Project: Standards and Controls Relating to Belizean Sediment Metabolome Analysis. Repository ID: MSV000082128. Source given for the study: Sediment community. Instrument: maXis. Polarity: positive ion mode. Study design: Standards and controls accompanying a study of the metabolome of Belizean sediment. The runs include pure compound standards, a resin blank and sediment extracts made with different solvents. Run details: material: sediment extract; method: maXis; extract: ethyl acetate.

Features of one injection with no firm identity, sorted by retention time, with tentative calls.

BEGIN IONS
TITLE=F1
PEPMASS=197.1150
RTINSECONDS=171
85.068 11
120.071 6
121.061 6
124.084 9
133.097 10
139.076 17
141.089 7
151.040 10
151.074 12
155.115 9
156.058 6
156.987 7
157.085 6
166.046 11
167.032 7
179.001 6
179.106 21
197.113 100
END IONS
Mass differences fit CH2O2 + H2O to 133.097. Low-mass fragments fit 157.085 C8H13O3+. No formula scored well. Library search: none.

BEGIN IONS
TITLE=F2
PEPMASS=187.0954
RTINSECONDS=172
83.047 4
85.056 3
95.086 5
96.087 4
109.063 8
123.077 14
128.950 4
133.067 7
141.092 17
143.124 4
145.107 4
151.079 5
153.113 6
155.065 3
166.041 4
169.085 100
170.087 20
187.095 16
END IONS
Mass differences fit H2O to 169.085. Ranked ion formulas (unconfirmed): C9H15O4+, score 0.67. Top candidate: [M+H]+ of C9H14O4. Under C9H15O4+: assigned ions: 169.085 C9H13O3+, 109.063 C7H9O+. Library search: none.

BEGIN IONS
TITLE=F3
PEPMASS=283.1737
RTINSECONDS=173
89.058 44
123.045 4
129.057 4
133.085 60 C6H13O3+
137.057 8
163.113 8
177.110 31 C8H17O4+
183.090 5
195.120 11
213.041 4
219.101 5
224.029 4
231.049 5
231.072 6
240.146 5
249.150 5
250.126 5
283.174 100 C12H27O7+ precursor
END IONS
[M+H]+ of C12H26O7; best candidate, uncertain: Hexaethylene glycol, OCCOCCOCCOCCOCCOCCO. Estimated probability 0.58.
Ranked candidates for C12H26O7 [M+H]+: Hexaethylene glycol, OCCOCCOCCOCCOCCOCCO, p=58%; something else, p=42%

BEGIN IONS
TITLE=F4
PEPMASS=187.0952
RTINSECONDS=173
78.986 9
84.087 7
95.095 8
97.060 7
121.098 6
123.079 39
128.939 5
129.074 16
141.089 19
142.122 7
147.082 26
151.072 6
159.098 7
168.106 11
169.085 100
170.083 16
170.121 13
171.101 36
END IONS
Mass differences fit CH2O2 to 141.089, CH2O2 + H2O to 123.079. Low-mass fragments fit 171.101 C9H15O3+, 169.085 C9H13O3+, 123.079 C8H11O+. No formula scored well. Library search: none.

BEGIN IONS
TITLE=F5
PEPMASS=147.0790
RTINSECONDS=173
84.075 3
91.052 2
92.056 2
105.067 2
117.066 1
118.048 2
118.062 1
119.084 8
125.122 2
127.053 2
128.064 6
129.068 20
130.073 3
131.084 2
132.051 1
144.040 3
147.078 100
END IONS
Mass differences fit H2O to 129.068, CO to 119.084, C2H2O to 105.067. Low-mass fragments fit 131.084 C10H11+. No formula scored well. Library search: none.

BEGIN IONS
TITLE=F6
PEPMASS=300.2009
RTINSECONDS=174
89.059 14 C4H9O2+
90.060 2
133.083 22
177.107 5
195.097 5
195.124 2
271.148 4
283.174 100 C12H27O7+
284.178 12
285.188 2
300.198 4 C12H30NO7+ precursor
END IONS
[M+NH4]+ of C12H26O7; a weak lead is Hexaethylene glycol, OCCOCCOCCOCCOCCOCCO or something close to it. Another ion of the same compound would help confirm this. Estimated probability 0.51.

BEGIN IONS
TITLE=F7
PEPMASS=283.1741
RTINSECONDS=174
89.058 90 C4H9O2+
110.952 4
115.054 4 C9H7+
131.060 4
133.086 52 C6H13O3+
134.086 4
173.019 7
177.110 43
178.116 7
178.997 5
191.068 5
193.104 6
195.122 9
196.122 5
210.127 5
239.150 7
271.062 4
283.174 100 C12H27O7+ precursor
END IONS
[M+H]+ of C12H26O7; best candidate, uncertain: Hexaethylene glycol, OCCOCCOCCOCCOCCOCCO. This scan alone may not settle the call. Estimated probability 0.58.
Ranked candidates for C12H26O7 [M+H]+: Hexaethylene glycol, OCCOCCOCCOCCOCCOCCO, p=58%; something else, p=42%

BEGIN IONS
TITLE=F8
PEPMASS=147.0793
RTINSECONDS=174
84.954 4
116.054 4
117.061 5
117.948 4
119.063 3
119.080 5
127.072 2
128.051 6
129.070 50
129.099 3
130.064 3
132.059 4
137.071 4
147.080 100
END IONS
No formula scored well. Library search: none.

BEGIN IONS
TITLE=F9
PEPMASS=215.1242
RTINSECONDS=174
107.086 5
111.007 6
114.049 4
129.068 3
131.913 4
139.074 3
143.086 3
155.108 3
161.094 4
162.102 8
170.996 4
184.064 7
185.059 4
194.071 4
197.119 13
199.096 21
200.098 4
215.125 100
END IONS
Low-mass fragments fit 162.102 C9H12N3+. No formula scored well. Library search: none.

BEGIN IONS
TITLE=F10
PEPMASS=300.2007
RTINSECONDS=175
89.058 9
133.083 16
134.090 4
149.095 2
155.100 3
165.093 3
177.111 8
195.097 15
229.080 2
271.149 7
282.099 2
282.141 3
283.173 100 C12H27O7+
284.178 18
300.203 7 C12H30NO7+ precursor
END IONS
Best ion formula, uncertain: C12H30NO7+. Another ion of the same compound would help confirm this. Estimated probability 0.81.

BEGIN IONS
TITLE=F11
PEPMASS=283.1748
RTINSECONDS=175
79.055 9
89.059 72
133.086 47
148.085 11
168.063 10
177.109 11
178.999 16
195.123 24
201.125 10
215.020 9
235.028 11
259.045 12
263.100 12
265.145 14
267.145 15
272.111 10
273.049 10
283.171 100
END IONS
Low-mass fragments fit 148.085 C8H10N3+, 133.086 C6H13O3+, 89.059 C4H9O2+. Commonly read as 133.086 (polyethylene glycol unit), 89.059 (polyethylene glycol unit), though other structures fit. No formula scored well. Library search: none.

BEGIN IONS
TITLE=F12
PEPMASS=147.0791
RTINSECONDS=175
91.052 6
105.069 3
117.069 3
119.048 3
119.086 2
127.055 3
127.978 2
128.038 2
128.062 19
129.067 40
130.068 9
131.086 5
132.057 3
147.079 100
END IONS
Mass differences fit H2O to 129.067. Low-mass fragments fit 117.069 C9H9+, 105.069 C8H9+. No formula scored well. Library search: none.

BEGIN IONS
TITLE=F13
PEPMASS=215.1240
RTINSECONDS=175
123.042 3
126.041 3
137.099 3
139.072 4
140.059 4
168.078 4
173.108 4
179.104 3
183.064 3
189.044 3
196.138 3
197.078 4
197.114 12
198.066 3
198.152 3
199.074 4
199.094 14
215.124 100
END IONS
No formula scored well. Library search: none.

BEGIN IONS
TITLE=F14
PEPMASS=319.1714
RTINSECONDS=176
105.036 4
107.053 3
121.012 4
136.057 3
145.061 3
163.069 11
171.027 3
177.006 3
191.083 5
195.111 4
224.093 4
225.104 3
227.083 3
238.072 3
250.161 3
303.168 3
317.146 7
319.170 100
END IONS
No formula scored well. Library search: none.

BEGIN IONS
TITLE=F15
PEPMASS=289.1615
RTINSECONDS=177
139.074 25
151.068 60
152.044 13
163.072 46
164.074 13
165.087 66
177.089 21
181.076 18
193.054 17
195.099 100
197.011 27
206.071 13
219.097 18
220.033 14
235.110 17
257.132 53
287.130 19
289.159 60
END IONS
Best ion formula, uncertain: C10H21N6O4+. This scan alone may not settle the call.

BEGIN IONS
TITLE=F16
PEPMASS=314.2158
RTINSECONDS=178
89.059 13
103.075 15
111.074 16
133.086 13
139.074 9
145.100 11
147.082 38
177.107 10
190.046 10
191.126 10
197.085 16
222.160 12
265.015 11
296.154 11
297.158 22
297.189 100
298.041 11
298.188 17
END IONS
Best ion formula, uncertain: C13H32NO7+. The call may need more than this one scan.

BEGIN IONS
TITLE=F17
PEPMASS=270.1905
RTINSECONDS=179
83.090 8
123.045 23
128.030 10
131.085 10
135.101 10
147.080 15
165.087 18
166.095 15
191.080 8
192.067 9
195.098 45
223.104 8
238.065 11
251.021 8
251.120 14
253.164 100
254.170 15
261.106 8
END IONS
Mass differences fit NH3 to 253.164. Low-mass fragments fit 135.101 C6H15O3+. No formula scored well. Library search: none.

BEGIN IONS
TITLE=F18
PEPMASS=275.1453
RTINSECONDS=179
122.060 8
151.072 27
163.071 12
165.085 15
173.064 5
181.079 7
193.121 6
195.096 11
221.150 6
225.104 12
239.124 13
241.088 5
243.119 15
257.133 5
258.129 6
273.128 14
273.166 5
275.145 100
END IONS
Mass differences fit H2O to 257.133. No formula scored well. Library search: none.

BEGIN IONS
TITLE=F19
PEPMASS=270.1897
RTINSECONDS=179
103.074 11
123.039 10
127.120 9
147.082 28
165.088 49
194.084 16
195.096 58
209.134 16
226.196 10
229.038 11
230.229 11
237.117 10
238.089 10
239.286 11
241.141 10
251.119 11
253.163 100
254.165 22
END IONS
Mass differences fit NH3 to 253.163. No formula scored well. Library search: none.

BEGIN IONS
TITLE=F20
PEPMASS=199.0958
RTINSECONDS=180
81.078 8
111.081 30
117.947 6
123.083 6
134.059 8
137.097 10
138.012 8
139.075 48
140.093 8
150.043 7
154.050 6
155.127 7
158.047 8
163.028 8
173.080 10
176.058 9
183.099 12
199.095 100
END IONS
Best ion formula, uncertain: C10H15O4+.

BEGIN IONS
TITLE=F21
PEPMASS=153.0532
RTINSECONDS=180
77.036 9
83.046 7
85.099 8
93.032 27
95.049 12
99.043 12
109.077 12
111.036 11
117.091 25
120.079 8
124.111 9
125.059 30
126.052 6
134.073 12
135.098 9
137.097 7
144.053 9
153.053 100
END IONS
Mass differences fit CO to 125.059, C2H4O2 to 93.032. Low-mass fragments fit 125.059 C7H9O2+, 95.049 C6H7O+. No formula scored well. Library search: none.

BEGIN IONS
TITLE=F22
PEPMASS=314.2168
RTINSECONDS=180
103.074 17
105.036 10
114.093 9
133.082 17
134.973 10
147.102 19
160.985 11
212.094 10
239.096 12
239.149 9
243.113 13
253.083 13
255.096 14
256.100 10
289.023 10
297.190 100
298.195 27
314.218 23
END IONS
Low-mass fragments fit 103.074 C5H11O2+. No formula scored well. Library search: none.

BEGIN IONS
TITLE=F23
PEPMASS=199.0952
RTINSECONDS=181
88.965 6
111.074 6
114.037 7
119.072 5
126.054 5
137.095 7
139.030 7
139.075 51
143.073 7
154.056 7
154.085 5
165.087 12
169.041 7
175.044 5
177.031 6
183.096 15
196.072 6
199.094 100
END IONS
Best ion formula, uncertain: C10H15O4+. This scan alone may not settle the call.

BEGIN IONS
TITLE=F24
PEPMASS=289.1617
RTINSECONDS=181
114.090 12 C6H12NO+
151.070 87 C4H11N2O4+
163.071 39 C5H11N2O4+
164.069 17
165.085 56 C5H13N2O4+
181.099 10
195.053 9
195.097 100 C7H11N6O+
196.102 14
201.103 9
213.045 14
221.128 10
225.105 31
227.123 27 C8H15N6O2+
257.130 38
257.188 9
271.145 11
287.107 21
END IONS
[M+H]+ of C10H20N6O4, probably COCN(CO)c1nc(N)nc(N(COC)COC)n1. Estimated probability 0.73.
Ranked candidates for C10H20N6O4 [M+H]+: COCN(CO)c1nc(N)nc(N(COC)COC)n1, p=73%; something else, p=27%

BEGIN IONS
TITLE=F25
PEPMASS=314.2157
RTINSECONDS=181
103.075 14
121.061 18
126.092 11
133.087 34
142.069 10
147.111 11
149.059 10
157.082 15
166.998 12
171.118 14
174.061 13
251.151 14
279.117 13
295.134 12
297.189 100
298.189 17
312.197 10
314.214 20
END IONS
Mass differences fit NH3 to 297.189. Low-mass fragments fit 103.075 C5H11O2+. No formula scored well. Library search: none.
